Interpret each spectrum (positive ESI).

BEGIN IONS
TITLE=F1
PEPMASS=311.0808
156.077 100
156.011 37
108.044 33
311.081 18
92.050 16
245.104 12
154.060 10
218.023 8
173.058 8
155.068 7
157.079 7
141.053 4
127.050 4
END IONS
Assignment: [M+H]+ of C12H14N4O4S, probably Sulfadimethoxine, COc1cc(NS(=O)(=O)c2ccc(N)cc2)nc(OC)n1. Class: Benzene and substituted derivatives. Confidence 0.79. It comes off at 4.4 min.
Possible structures for C12H14N4O4S [M+H]+ (probability): Sulfadimethoxine, COc1cc(NS(=O)(=O)c2ccc(N)cc2)nc(OC)n1 79%; sulphamoprine, COc1cc(OC)nc(NS(=O)(=O)c2ccc(N)cc2)n1 9%; Sulfadoxine, COc1ncnc(NS(=O)(=O)c2ccc(N)cc2)c1OC 5%; something else 7%
Fragment ions: 311.081 = precursor; 218.023 = C6H8N3O4S+ from *S(=O)(=O)Nc1cc(OC)nc(OC)n1; 156.077 = C6H10N3O2+ from *Nc1cc(OC)nc(OC)n1; 156.011 = C6H6NO2S+ from *S(=O)(=O)c1ccc(N)cc1; 154.060 = C6H8N3O2+ from *Nc1cc(OC)nc(OC)n1; 127.050 = C5H7N2O2+; 108.044 = C6H6NO+; 92.050 = C6H6N+ from *c1ccc(N)cc1

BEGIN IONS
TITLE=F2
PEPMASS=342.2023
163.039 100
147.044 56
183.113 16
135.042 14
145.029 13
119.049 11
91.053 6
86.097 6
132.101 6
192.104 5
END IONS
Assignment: Best ion formula, uncertain: C16H28N3O5+. Another ion of the same compound would help confirm this. Confidence 0.57. It comes off at 3.7 min.
Fragment ions: 183.113 = C9H15N2O2+; 163.039 = C9H7O3+; 147.044 = C9H7O2+; 145.029 = C9H5O2+; 135.042 = C6H5N3O+•; 132.101 = C6H14NO2+; 119.049 = C8H7O+; 91.053 = C7H7+; 86.097 = C5H12N+

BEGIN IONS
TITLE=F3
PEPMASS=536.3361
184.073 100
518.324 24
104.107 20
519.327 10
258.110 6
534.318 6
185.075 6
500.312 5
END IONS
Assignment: Ion C26H51NO8P+, likely [M+H]+ of C26H50NO8P; structure open. Class: Glycerophospholipids. Confidence 0.80. It comes off at 5.8 min.
Fragment ions: 518.324 = C26H49NO7P+ (H2O lost); 500.312 = C26H47NO6P+ (2 H2O lost); 258.110 = C8H21NO6P+; 184.073 = C5H15NO4P+; 104.107 = C5H14NO+

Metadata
Source given for the study: food metagenome
Instrument: maXis
Study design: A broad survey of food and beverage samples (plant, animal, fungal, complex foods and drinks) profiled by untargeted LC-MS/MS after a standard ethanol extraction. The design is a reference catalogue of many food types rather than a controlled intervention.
Extract: ethanol-water (19:1)
Method: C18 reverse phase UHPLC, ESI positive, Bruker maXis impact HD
Setting: solid material, frozen
Food category: food_source_complex
Material: Caramel_candy_chocolate_covered
Study: GFOP - Food - Beverage - Data set 1
Keywords: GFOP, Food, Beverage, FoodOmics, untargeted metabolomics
